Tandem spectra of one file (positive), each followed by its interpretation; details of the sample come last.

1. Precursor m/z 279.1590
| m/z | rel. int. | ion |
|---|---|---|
| 95.086 | 46 | C7H11+ |
| 109.101 | 60 | C8H13+ |
| 123.117 | 43 | C9H15+ |
| 149.023 | 999 | C8H5O3+ |
| 261.221 | 53 |  |
ID: Likely formula C16H22O4 ([M+H]+, ion C16H23O4+). (p = 0.96). Elutes at 1300 s.
Structure candidates for C16H22O4 [M+H]+, most likely first: Dibutyl phthalate, CCCCOC(=O)c1ccccc1C(=O)OCCCC: 30%; Diisobutyl phthalate, CC(C)COC(=O)c1ccccc1C(=O)OCC(C)C: 7%; MEHP, CCCCC(CC)COC(=O)c1ccccc1C(=O)O: 5%; something else: 58%

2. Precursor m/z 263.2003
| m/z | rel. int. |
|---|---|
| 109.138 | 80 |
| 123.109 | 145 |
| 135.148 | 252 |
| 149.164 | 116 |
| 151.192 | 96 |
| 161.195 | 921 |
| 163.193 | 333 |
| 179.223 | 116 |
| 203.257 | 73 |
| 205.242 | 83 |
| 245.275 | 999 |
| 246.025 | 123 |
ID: Ion formula C17H27O2+; adduct and structure open. A better scan would help confirm this. Some main peaks are unassigned, so the spectrum may be mixed. Elutes at 1318 s.

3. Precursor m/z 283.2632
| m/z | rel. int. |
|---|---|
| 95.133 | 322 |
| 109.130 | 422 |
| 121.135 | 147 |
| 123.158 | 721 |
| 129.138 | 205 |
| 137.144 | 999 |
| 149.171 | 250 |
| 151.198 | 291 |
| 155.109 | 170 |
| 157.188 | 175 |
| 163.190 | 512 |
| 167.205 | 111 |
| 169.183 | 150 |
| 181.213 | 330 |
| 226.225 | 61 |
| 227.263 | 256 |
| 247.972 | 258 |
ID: Ion formula C18H35O2+; adduct and structure open. A better scan would help confirm this. Some main peaks are unassigned, so the spectrum may be mixed. Elutes at 1303 s.

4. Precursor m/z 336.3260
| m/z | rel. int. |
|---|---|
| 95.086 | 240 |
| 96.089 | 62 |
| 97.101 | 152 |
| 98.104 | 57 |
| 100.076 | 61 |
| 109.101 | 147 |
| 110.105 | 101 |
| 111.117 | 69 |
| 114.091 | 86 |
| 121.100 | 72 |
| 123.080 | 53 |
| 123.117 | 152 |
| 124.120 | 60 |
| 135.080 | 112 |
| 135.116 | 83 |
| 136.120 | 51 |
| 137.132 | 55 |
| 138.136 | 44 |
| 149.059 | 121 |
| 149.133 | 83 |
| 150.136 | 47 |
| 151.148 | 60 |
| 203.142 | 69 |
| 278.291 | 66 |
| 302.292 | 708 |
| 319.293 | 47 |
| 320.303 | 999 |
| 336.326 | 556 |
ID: Tentative composition C22H42NO+. A better scan would help confirm this. Some main peaks are unassigned, so the spectrum may be mixed. Elutes at 1305 s.

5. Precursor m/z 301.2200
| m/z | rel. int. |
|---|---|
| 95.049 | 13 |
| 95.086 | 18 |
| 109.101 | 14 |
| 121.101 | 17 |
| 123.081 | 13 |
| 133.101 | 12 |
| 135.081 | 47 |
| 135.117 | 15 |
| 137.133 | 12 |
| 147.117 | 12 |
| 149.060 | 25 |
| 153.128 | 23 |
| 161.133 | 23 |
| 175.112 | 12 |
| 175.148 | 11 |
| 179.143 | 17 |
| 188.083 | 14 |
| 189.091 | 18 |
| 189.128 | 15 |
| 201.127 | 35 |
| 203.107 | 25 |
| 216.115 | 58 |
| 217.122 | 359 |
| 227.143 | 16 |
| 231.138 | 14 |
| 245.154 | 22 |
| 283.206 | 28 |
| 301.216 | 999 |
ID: Fragments with one fitting formula: 95.086 C7H11+. Elutes at 1304 s.

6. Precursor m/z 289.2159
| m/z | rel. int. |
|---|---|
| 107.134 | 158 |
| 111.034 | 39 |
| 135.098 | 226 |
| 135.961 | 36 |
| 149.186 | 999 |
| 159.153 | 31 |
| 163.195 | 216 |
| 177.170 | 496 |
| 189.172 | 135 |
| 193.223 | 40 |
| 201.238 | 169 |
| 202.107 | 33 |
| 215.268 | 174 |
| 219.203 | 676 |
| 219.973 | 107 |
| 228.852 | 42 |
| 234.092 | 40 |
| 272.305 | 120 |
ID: Ion formula C19H29O2+; adduct and structure open. A better scan would help confirm this. Some main peaks are unassigned, so the spectrum may be mixed. Elutes at 1278 s.

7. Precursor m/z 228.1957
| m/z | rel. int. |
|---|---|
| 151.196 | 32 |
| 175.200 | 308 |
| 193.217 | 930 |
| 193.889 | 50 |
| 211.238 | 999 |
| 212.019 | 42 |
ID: Tentative composition C13H26NO2+. A better scan would help confirm this. Some main peaks are unassigned, so the spectrum may be mixed. Elutes at 1292 s.

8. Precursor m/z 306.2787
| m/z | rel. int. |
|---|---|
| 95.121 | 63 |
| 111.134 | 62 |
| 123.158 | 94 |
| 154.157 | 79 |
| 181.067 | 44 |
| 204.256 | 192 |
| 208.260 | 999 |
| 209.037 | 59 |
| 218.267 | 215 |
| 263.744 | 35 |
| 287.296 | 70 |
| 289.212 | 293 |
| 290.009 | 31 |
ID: Tentative composition C20H36NO+. Some main peaks are unassigned, so the spectrum may be mixed. Elutes at 1321 s.

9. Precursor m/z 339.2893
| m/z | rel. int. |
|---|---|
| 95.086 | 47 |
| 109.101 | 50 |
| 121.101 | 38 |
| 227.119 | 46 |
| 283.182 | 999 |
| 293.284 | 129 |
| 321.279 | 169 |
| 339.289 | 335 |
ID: Ion formula C21H39O3+; adduct and structure open. Some main peaks are unassigned, so the spectrum may be mixed. Elutes at 1293 s.

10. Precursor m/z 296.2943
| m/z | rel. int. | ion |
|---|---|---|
| 95.086 | 21 | C7H11+ |
| 97.101 | 199 | C7H13+ |
| 100.076 | 18 | C5H10NO+ |
| 109.101 | 17 | C8H13+ |
| 111.117 | 148 | C8H15+ |
| 114.091 | 25 | C6H12NO+ |
| 121.101 | 8 | C9H13+ |
| 123.117 | 12 | C9H15+ |
| 125.132 | 57 | C9H17+ |
| 128.107 | 52 | C7H14NO+ |
| 139.147 | 9 | C10H19+ |
| 142.122 | 50 | C8H16NO+ |
| 156.138 | 50 | C9H18NO+ |
| 170.153 | 68 | C10H20NO+ |
| 184.169 | 61 | C11H22NO+ |
| 198.185 | 59 | C12H24NO+ (loss of C7H14) |
| 212.200 | 49 | C13H26NO+ (loss of C6H12) |
| 213.160 | 8 |  |
| 226.216 | 47 | C14H28NO+ (loss of C5H10) |
| 240.232 | 43 | C15H30NO+ (loss of C4H8) |
| 247.242 | 11 | C18H31+ (loss of CH7NO) |
| 254.247 | 15 | C16H32NO+ (loss of C3H6) |
| 261.221 | 7 |  |
| 267.267 | 10 | C18H35O+ (loss of CH3N) |
| 278.247 | 37 |  |
| 278.282 | 12 | C19H36N+ (loss of H2O) |
| 279.231 | 12 |  |
| 296.294 | 999 | C19H38NO+ (precursor) |
ID: Likely formula C19H37NO ([M+H]+, ion C19H38NO+). (p = 0.96). Elutes at 1321 s.

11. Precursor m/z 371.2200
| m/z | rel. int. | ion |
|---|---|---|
| 149.060 | 35 |  |
| 195.036 | 158 |  |
| 287.164 | 260 | C18H23O3+ (loss of C5H8O) |
| 315.159 | 999 | C19H23O4+ (loss of C4H8) |
| 371.221 | 870 | C23H31O4+ (precursor) |
ID: Tentative composition C23H31O4+. (p = 0.57). Elutes at 1282 s.

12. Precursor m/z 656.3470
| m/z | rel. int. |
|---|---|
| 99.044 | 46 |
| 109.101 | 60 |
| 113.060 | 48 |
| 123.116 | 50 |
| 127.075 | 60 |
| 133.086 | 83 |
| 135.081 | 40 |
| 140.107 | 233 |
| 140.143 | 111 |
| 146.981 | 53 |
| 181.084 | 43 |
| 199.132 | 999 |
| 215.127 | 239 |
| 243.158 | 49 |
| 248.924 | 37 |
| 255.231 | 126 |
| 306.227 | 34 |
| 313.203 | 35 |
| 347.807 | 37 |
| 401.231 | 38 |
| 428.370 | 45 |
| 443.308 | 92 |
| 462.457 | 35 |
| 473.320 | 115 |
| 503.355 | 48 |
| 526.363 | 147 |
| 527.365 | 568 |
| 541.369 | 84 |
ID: Fragments with one fitting formula: 140.143 C9H18N+, 123.116 C9H15+, 109.101 C8H13+. Elutes at 1282 s.

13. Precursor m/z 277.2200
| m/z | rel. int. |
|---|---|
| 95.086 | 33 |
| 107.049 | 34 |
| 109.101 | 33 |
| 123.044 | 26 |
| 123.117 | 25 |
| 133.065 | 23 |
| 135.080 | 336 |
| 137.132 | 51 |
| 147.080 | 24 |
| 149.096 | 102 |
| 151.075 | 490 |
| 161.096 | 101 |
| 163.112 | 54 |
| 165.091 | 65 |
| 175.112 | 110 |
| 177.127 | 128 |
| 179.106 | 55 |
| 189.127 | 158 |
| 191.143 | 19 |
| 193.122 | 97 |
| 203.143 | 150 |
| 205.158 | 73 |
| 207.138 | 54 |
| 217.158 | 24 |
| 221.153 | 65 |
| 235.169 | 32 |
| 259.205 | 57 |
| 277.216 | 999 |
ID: Not annotated. Elutes at 1308 s.

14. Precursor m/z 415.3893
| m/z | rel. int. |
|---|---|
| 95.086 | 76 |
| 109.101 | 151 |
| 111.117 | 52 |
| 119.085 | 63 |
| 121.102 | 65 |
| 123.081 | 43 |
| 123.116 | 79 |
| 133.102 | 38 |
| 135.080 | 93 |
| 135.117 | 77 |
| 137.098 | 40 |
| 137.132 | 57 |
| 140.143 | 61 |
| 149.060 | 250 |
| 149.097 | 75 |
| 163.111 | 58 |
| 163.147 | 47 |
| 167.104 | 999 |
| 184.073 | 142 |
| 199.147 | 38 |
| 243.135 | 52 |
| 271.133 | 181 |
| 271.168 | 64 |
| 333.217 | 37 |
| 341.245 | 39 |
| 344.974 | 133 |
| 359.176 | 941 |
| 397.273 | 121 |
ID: Fragments with one fitting formula: 149.097 C10H13O+, 140.143 C9H18N+, 137.132 C10H17+, 135.117 C10H15+, 123.116 C9H15+, 121.102 C9H13+, 119.085 C9H11+, 111.117 C8H15+, 109.101 C8H13+, 95.086 C7H11+. Elutes at 1291 s.

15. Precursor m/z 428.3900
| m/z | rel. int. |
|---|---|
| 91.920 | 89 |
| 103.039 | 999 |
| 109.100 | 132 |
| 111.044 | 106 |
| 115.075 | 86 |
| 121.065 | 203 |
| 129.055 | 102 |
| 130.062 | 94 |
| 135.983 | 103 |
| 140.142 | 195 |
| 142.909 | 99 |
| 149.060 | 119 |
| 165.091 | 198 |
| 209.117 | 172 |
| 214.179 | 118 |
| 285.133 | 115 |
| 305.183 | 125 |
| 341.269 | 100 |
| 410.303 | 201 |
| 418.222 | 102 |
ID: Fragments with one fitting formula: 140.142 C9H18N+, 103.039 C4H7O3+. Elutes at 1274 s.

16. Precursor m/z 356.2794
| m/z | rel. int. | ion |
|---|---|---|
| 93.070 | 107 | C7H9+ |
| 95.086 | 663 | C7H11+ |
| 97.101 | 381 | C7H13+ |
| 103.076 | 207 | C5H11O2+ |
| 107.086 | 114 | C8H11+ |
| 109.101 | 643 | C8H13+ |
| 111.080 | 206 | C7H11O+ |
| 111.117 | 212 | C8H15+ |
| 123.117 | 708 | C9H15+ |
| 135.080 | 165 | C9H11O+ |
| 140.143 | 103 |  |
| 149.094 | 104 |  |
| 165.164 | 171 | C12H21+ |
| 239.238 | 101 | C16H31O+ |
| 256.229 | 101 |  |
| 267.268 | 178 | C18H35O+ (loss of C2H3NO3) |
| 286.010 | 310 |  |
| 293.285 | 179 |  |
| 296.295 | 121 |  |
| 300.195 | 157 |  |
| 310.311 | 294 |  |
| 312.324 | 143 |  |
| 313.329 | 999 |  |
| 314.327 | 108 |  |
| 321.278 | 140 |  |
| 338.243 | 121 | C20H34O4+• |
| 338.306 | 286 |  |
| 338.341 | 243 |  |
ID: Tentative composition C20H38NO4+. A better scan would help confirm this. (p = 0.70). Elutes at 1314 s.

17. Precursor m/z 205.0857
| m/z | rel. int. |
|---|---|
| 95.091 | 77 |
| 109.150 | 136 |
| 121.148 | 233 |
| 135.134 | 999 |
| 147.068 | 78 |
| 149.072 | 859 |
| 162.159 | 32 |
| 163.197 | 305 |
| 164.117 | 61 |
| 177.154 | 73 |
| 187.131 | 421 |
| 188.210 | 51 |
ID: Ion formula C12H13O3+; adduct and structure open. A better scan would help confirm this. Some main peaks are unassigned, so the spectrum may be mixed. Elutes at 1321 s.

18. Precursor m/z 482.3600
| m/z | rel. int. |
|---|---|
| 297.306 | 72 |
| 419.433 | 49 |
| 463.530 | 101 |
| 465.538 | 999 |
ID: Ion formula C24H53NO6P+; adduct and structure open. A better scan would help confirm this. Elutes at 1317 s.

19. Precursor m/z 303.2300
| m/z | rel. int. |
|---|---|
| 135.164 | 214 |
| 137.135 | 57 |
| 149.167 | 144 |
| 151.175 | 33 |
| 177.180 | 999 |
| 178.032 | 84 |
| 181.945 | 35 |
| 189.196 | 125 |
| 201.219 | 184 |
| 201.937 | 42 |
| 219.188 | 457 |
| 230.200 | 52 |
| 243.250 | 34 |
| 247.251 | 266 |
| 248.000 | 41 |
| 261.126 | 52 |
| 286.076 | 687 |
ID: Tentative composition C20H31O2+. A better scan would help confirm this. Some main peaks are unassigned, so the spectrum may be mixed. Elutes at 1308 s.

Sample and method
Source: Homo sapiens
Instrument: LTQ Orbitrap Velos
Time: 24 h
Treatment: mock infection
Material: primary human airway epithelial cells
Method: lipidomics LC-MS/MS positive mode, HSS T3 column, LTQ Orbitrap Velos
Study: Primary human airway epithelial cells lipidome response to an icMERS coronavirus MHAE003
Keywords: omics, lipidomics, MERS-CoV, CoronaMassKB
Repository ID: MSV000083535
